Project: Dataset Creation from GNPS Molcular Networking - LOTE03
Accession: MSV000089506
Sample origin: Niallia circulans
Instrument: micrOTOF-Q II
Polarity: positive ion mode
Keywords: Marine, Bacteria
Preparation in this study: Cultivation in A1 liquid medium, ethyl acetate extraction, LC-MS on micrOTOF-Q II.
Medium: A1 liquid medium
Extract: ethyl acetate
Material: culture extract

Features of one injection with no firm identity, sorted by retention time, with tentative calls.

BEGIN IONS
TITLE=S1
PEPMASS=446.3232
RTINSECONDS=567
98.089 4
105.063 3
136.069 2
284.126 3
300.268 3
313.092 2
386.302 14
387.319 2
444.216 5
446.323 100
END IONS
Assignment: Neutral losses: C2H4O2 to 386.302.

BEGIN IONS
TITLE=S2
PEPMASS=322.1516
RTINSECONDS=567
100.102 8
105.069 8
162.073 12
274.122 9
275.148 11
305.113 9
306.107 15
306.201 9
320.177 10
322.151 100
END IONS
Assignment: No annotation.

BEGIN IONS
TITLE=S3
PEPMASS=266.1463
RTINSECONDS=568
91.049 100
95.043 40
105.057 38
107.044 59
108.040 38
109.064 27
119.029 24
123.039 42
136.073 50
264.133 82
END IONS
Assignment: Not annotated.

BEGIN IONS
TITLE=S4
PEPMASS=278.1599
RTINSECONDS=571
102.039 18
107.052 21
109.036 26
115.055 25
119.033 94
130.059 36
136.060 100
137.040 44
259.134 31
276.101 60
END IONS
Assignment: By mass alone: 115.055 C9H7+.

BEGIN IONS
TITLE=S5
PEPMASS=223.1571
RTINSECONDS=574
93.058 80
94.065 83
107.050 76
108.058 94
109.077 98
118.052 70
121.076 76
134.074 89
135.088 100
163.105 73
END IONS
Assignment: By mass alone: 109.077 C6H9N2+.

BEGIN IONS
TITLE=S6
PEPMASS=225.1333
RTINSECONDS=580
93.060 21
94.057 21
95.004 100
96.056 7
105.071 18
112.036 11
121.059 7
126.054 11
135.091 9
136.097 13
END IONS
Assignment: By mass alone: 105.071 C8H9+.

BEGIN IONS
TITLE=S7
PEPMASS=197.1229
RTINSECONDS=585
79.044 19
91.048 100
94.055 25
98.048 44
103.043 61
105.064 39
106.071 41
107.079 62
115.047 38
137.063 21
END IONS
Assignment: No confident match or formula.

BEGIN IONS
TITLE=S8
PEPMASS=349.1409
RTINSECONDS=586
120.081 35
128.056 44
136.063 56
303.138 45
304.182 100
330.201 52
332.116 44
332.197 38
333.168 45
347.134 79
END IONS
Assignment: Neutral losses: NH3 to 332.116. By mass alone: 120.081 C8H10N+. Possible markers: 120.081 (phenylalanine immonium).

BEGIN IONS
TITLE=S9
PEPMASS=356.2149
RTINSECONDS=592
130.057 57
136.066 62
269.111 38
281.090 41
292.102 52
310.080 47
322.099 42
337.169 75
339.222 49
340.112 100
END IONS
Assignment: No annotation.

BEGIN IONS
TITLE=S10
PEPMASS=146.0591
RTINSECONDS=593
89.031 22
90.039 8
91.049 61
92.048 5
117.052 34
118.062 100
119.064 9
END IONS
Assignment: Ion formula probably C9H8NO+. A better scan would help confirm this. Much of the strong signal is not assigned to this ion.

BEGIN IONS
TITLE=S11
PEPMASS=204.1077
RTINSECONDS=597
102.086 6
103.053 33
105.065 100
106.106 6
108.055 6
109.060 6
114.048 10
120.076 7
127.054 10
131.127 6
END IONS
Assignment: By mass alone: 105.065 C3H9N2O2+.

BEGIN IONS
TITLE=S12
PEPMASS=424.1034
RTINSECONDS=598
386.090 4 C19H16NO8+
406.092 100 C22H16NO7+
407.096 24
408.096 5
422.208 5
END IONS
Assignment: Ion formula probably C22H18NO8+.

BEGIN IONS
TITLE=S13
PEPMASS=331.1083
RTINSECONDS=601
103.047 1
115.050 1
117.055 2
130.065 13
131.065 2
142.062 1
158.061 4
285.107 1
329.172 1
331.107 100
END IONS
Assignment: By mass alone: 130.065 C9H8N+, 117.055 C5H9O3+, 115.050 C4H7N2O2+. Possible markers: 130.065 (indole methylene).

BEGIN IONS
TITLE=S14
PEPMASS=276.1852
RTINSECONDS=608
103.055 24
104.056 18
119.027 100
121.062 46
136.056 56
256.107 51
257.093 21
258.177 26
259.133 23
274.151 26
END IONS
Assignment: Unknown.

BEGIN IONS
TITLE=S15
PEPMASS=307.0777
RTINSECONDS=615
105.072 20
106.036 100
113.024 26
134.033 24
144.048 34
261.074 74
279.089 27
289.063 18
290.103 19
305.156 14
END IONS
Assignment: By mass alone: 113.024 C5H5O3+. Formula candidates: C11H19N2O4S2+ 0.11.
